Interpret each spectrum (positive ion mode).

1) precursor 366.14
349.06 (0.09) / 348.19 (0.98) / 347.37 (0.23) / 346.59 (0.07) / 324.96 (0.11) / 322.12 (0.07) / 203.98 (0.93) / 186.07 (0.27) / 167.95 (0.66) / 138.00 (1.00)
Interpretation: Ion formula probably C14H24NO10+. The call may need more than this one scan. Eluted at 47.8 min. CE 35.

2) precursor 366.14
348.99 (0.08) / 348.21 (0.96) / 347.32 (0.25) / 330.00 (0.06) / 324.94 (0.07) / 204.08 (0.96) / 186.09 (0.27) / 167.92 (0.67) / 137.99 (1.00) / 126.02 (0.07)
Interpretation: Ion formula probably C14H24NO10+. The call may need more than this one scan. Eluted at 48.0 min. CE 35.

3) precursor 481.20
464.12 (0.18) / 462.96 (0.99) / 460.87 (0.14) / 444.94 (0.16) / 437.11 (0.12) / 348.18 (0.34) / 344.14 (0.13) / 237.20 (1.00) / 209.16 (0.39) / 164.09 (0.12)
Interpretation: Ion formula probably C22H34NaO10+. The call may need more than this one scan. Eluted at 47.1 min. CE 35.

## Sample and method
Species: Homo sapiens
Instrument: Thermo LTQ XL
Study design: In-gel proteomic characterization of pooled exercise-induced sweat to deepen coverage of the sweat protein content. Pooled sweat was separated on two SDS-PAGE gels with different loading (peptide-based vs protein-based), and gel slices were analysed.
Method: gel loaded with 175ug_Peptide
Material: sweat
Treatment: exercise on treadmill
Fraction: gel slice 4
Project: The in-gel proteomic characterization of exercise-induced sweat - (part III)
